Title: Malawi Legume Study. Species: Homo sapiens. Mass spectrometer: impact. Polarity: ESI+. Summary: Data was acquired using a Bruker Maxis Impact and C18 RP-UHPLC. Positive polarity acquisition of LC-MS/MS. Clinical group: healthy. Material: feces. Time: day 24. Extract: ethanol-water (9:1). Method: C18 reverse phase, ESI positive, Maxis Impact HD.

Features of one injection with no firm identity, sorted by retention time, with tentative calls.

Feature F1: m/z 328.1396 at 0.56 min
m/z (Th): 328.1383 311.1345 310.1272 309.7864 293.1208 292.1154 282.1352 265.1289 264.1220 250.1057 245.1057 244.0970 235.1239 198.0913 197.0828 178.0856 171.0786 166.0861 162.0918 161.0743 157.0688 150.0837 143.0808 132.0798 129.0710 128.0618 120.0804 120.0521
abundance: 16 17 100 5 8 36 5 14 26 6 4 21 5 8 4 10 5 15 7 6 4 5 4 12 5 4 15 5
ann: [C15H22NO7+ (precursor)] - [C15H20NO6+ (loss of H2O)] - - - - - [C14H18NO4+ (loss of CH2O2 + H2O)] - - [C14H14NO3+ (loss of CH8O4)] - [C13H12NO+ (loss of C2H10O6)] - [C10H12NO2+ (loss of C5H10O5)] - [C9H12NO2+ (loss of C6H10O5)] [C10H12NO+ (loss of C5H10O6)] - - - - [C9H10N+ (loss of C6H12O7)] - - [C8H10N+] -
What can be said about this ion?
Ion C15H22NO7+, likely [M+H]+ of C15H21NO7; structure open.

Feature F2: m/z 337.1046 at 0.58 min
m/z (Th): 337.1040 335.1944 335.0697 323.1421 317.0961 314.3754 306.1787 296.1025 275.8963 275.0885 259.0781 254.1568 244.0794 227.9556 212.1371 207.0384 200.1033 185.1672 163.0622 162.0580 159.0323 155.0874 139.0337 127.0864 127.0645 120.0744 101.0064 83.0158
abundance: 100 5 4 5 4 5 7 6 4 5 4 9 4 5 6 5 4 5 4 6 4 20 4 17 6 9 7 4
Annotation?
The ion is C18H18NaO5+. This ion alone may not settle the call.

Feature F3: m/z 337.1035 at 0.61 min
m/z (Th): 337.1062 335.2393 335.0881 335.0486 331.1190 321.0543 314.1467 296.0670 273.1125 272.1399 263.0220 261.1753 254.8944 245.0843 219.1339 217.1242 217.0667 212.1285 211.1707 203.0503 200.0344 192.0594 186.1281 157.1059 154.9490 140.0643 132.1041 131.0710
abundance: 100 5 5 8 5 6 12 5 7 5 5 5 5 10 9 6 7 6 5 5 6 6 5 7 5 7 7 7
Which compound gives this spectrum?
Ion formula probably C18H18NaO5+. This ion alone may not settle the call.

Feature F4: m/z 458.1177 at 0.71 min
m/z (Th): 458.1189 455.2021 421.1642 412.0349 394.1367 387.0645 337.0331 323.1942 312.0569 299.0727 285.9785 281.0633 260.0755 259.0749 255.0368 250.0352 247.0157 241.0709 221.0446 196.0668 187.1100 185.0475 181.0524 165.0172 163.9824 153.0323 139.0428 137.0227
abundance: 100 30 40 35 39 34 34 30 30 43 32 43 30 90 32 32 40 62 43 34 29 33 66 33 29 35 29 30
ann: [C19H21N3NaO9+ (precursor)] - - - - - - - [C10H13N2NaO8+•] [C11H16NaO8+ (loss of C8H5N3O)] - [C11H14NaO7+ (loss of C8H7N3O2)] - [C18H11O2+ (loss of CH10N3NaO7)] [C11H8N2NaO4+] [C11H8NO6+] - [C11H13O6+] [C11H9O5+] - - [C11H7NO2+•] [C12H7NO+•] [C8H5O4+] [C3H2NO7+] - - [C7H5O3+]
What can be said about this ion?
Ion formula probably C19H21N3NaO9+. This ion alone may not settle the call.

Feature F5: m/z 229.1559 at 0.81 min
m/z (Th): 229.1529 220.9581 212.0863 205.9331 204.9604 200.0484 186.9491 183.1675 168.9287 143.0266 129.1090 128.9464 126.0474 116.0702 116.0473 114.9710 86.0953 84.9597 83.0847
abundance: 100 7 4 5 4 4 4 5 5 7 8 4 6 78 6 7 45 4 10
ann: [C11H21N2O3+ (precursor)] - - - - - - - - - - - - [C5H10NO2+ (loss of C6H11NO)] - - - - [C6H11+ (loss of C5H10N2O3)]
Which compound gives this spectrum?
Ion C11H21N2O3+, likely [M+H]+ of C11H20N2O3; structure open. Likely class: Carboxylic acids and derivatives. A better scan would help confirm this.
Structure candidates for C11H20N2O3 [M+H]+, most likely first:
H-Ile-Pro-OH, CCC(C)C(N)C(=O)N1CCCC1C(=O)O, p=8%
Leucylproline, CC(C)CC(N)C(=O)N1CCCC1C(=O)O, p=7%
other, p=85%

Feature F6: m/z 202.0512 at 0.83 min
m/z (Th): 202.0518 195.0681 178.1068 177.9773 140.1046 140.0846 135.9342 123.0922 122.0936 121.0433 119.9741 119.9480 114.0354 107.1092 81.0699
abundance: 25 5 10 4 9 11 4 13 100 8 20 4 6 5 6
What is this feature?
Losses from the precursor: SO3 to 122.0936. Fragments with one fitting formula: 123.0922 C7H11N2+.

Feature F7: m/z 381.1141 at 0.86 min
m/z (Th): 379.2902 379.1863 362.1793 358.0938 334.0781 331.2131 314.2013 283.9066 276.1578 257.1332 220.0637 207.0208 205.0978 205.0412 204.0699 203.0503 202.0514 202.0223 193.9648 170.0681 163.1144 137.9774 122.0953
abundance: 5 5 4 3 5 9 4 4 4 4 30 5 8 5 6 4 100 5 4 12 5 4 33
ann: - - - - - - - - - - [C8H14NO4S+ (loss of C4H12NNaO2S)] - [C11H13N2O2+ (loss of CH13NaO4S2)] - - - [C6H13NNaO3S+ (loss of C6H13NO3S)] - - [C7H10N2O3+•] [C8H19OS+] - [C8H12N+]
Annotation?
Likely Cyclamate, O=S(=O)(O)NC1CCCCC1 (C6H13NO3S, [2M+Na]+). Likely class: Organic sulfuric acids and derivatives. This ion alone may not settle the call.

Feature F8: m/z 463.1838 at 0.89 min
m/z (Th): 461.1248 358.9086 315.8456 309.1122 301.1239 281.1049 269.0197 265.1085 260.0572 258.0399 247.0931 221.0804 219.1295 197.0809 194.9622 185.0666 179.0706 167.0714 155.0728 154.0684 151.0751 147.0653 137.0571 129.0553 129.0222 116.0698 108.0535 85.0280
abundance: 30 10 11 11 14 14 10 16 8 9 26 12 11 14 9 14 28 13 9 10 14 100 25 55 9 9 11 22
ann: - - - - - - - - - - - [C12H13O4+] - [C10H13O4+] - - [C10H11O3+] - - - [C9H11O2+] [C6H11O4+] - [C6H9O3+] - - - [C4H5O2+]
Identity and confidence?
Ion C20H31O12+, likely [M+H]+ of C20H30O12; structure open. A better scan would help confirm this.

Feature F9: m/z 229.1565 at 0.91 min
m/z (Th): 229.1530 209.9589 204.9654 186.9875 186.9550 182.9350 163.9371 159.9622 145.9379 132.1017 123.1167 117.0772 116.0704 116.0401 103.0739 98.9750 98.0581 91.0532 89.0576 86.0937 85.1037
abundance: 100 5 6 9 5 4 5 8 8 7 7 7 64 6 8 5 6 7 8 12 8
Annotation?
Fragments with one fitting formula: 123.1167 C9H15+.

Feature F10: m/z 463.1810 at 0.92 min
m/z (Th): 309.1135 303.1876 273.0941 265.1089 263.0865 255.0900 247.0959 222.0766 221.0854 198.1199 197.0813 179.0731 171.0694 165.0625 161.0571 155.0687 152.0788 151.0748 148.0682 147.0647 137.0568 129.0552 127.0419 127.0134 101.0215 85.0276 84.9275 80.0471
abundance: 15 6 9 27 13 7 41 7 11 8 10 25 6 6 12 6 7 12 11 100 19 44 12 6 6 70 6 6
ann: - - - - - - [C14H15O4+] - - - [C10H13O4+] - - - - - - [C9H11O2+] - [C6H11O4+] - [C6H9O3+] - - - [C4H5O2+] - -
What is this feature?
Ion C20H31O12+, likely [M+H]+ of C20H30O12; structure open.

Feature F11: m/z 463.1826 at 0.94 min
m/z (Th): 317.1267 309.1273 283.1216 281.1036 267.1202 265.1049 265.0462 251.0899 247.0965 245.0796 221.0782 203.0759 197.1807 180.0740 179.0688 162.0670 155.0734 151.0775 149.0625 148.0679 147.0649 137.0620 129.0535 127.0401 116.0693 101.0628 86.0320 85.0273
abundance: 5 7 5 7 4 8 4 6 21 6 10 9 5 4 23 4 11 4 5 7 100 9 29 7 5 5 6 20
ann: - - - - - - - - [C14H15O4+] [C14H13O4+] - - - - - - - - - - [C6H11O4+] - [C6H9O3+] - - - - [C4H5O2+]
Which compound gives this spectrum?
Ion C20H31O12+, likely [M+H]+ of C20H30O12; structure open.

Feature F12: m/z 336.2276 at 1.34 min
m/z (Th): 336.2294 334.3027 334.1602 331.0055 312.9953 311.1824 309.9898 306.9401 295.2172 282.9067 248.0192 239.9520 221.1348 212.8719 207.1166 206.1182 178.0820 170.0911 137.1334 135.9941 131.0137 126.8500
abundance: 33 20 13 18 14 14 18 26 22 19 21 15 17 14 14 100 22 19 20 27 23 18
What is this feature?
The ion is C18H30N3O3+. A better scan would help confirm this. Much of the strong signal is not assigned to this ion.

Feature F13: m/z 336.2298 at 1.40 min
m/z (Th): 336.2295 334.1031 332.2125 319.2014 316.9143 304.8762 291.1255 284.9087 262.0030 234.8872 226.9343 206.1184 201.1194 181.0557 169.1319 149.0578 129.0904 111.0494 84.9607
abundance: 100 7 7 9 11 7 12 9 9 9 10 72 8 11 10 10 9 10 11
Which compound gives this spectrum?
Ion formula probably C18H30N3O3+. A better scan would help confirm this.

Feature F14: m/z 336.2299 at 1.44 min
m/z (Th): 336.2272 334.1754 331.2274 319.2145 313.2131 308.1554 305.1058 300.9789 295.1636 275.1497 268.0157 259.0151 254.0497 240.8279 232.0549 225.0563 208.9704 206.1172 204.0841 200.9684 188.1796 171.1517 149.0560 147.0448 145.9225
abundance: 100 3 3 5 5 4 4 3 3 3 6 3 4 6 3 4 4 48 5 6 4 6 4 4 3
ann: [C18H30N3O3+ (precursor)] - - - - - - - - - - - - - - - - [C12H16NO2+ (loss of C6H14N2O)] - - - - - [C9H7O2+ (loss of C9H23N3O)] -
What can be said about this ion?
Ion C18H30N3O3+, likely [M+H]+ of C18H29N3O3; structure open. A better scan would help confirm this.
Structure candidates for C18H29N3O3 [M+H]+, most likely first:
CC(=O)NCCCCNCCCNC(=O)CCc1ccc(O)cc1 (in silico), p=16%
other, p=84%

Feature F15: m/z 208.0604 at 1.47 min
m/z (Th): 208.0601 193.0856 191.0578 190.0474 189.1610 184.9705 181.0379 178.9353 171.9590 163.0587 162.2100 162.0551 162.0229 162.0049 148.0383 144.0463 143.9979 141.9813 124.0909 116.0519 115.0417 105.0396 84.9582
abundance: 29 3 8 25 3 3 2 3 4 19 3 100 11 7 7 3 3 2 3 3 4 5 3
ann: [C10H10NO4+ (precursor)] - - - - - - - - - - [C9H8NO2+ (loss of CH2O2)] - - [C8H6NO2+ (loss of C2H4O2)] - - - - - - - -
Best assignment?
Ion C10H10NO4+, likely [M+H]+ of C10H9NO4; structure open. A better scan would help confirm this.
Structure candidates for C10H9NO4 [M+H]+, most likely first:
2-(6-hydroxy-2-oxo-1,3-dihydroindol-3-yl)acetic acid, O=C(O)CC1C(=O)Nc2cc(O)ccc21, p=15%
2-(5-hydroxy-2-oxo-1,3-dihydroindol-3-yl)acetic acid, O=C(O)CC1C(=O)Nc2ccc(O)cc21 (in silico), p=6%
other, p=79%

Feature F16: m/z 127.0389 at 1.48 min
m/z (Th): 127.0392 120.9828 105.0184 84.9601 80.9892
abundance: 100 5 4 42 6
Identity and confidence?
Ion formula probably C6H7O3+. A better scan would help confirm this.

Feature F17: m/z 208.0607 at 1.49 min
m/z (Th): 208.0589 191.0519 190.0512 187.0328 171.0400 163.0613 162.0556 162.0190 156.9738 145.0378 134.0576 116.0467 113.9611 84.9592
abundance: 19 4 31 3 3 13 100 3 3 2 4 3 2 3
ann: [C10H10NO4+ (precursor)] - - - - - [C9H8NO2+ (loss of CH2O2)] - - - - - - -
Best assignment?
Ion C10H10NO4+, likely [M+H]+ of C10H9NO4; structure open. A better scan would help confirm this.

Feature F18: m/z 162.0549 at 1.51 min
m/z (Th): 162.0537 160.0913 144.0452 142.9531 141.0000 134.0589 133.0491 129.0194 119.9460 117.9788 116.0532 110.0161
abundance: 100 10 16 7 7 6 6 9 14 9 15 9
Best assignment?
Ion C9H8NO2+, likely [M+H]+ of C9H7NO2; structure open.

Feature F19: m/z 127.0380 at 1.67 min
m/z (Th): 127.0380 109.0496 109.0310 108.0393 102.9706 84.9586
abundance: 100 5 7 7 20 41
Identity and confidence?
Likely inorganic or metal-containing ion. A better scan would help confirm this.
